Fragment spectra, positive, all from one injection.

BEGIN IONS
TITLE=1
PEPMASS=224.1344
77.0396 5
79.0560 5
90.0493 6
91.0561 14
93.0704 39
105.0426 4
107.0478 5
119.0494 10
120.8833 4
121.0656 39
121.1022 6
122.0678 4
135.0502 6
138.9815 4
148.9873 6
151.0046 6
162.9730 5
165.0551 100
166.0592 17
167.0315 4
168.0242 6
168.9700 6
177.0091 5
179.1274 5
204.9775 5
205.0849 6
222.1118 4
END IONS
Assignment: Unknown. RT = 1154 s

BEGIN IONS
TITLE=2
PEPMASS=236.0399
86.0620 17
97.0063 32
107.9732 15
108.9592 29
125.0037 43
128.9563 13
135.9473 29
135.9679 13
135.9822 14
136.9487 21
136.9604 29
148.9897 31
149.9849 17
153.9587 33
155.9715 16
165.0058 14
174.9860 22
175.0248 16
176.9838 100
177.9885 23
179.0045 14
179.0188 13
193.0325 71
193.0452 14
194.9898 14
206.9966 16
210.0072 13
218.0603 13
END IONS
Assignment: Losses from the precursor: HNCO to 193.0325. RT = 1125 s

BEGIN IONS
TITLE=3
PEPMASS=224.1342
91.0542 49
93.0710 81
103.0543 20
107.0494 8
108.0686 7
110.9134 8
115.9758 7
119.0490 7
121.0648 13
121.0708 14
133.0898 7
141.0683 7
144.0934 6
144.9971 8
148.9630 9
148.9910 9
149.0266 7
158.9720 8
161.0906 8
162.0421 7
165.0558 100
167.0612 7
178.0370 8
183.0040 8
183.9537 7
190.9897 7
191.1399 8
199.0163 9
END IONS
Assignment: No confident match or formula. RT = 1156 s

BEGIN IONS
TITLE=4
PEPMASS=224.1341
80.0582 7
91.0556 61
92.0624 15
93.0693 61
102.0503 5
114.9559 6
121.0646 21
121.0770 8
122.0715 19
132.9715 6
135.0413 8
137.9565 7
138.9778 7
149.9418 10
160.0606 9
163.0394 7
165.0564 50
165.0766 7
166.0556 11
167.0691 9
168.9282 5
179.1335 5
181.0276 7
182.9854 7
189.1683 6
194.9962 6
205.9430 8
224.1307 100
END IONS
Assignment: Candidate ion formulas, none certain: C9H22NO3S+ 0.18. RT = 1207 s

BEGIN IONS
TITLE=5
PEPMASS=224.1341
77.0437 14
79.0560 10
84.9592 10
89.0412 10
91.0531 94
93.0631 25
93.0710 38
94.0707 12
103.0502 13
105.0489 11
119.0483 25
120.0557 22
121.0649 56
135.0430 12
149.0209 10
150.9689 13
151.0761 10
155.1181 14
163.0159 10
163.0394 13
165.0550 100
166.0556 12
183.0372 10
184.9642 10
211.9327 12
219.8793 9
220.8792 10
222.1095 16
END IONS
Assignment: Not annotated. RT = 1098 s

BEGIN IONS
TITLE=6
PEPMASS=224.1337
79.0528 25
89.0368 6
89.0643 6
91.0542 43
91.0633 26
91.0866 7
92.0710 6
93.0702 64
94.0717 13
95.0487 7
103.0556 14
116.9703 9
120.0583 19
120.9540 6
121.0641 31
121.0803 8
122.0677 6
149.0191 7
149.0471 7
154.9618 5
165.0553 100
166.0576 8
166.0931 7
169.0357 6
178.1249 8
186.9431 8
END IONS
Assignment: By mass alone: 92.0710 C3H10NO2+, 91.0866 C3H11N2O+. RT = 1190 s

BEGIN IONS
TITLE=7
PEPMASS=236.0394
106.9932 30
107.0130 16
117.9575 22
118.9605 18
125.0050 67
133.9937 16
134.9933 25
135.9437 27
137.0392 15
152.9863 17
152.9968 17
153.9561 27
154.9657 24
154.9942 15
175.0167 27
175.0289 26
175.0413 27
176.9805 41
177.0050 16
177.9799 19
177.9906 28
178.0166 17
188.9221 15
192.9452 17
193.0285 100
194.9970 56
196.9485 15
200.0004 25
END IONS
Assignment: Losses from the precursor: C5H7NO3 to 106.9932. RT = 1161 s

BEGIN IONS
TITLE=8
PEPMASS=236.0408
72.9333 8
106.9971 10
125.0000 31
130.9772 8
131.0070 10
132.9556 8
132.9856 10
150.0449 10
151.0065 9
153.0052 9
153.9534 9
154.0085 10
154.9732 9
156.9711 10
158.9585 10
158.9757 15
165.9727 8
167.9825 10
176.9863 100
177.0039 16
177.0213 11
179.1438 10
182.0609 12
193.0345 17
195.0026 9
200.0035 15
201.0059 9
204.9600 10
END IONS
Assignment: Losses from the precursor: HNCO to 193.0345, C5H7NO3 to 106.9971. RT = 1206 s

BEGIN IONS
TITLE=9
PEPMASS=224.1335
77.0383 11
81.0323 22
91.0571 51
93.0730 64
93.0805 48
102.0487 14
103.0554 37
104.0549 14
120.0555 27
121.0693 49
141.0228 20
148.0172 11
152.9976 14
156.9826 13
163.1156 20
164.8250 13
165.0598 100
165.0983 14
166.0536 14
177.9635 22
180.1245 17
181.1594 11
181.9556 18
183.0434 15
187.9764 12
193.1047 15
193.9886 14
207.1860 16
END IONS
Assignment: Losses from the precursor: C3H9N to 165.0598. RT = 1107 s

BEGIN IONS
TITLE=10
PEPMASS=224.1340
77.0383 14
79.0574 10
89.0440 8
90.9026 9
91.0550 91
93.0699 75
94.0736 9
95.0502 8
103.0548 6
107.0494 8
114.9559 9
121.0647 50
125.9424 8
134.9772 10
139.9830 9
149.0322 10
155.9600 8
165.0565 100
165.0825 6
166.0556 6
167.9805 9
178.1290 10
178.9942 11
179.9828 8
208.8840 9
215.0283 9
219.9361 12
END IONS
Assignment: Candidate ion formulas, none certain: C9H22NO3S+ 0.42. RT = 1092 s

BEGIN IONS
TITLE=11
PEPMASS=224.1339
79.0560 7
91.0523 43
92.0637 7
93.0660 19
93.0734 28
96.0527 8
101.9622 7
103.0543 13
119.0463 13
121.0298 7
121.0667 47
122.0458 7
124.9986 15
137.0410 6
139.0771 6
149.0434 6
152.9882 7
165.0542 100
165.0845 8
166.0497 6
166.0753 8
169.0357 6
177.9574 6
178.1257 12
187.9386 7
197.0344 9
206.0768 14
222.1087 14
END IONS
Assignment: Losses from the precursor: CH2O2 to 178.1257. RT = 1174 s

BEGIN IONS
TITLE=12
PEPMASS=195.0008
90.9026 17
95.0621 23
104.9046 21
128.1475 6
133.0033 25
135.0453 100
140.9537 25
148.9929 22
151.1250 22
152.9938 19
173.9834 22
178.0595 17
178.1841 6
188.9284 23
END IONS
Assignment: Losses from the precursor: CH2O2 to 148.9929. RT = 1129 s

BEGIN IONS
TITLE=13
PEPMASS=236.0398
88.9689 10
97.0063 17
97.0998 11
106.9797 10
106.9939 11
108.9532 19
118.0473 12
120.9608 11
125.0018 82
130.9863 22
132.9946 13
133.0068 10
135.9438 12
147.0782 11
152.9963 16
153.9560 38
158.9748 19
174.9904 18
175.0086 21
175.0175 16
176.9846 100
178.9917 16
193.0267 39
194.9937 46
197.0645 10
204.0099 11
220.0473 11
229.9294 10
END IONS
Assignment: Losses from the precursor: CH4O to 204.0099, C5H7NO3 to 106.9939. RT = 1099 s

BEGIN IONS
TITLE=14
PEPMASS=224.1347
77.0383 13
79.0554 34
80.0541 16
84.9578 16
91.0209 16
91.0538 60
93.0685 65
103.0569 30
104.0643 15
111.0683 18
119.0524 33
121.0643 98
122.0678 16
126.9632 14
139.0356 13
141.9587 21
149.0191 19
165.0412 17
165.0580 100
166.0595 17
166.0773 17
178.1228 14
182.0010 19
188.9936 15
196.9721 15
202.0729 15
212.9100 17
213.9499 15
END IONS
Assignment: Losses from the precursor: C3H9N to 165.0580. Candidate ion formulas, none certain: C9H22NO3S+ 0.15. RT = 1170 s
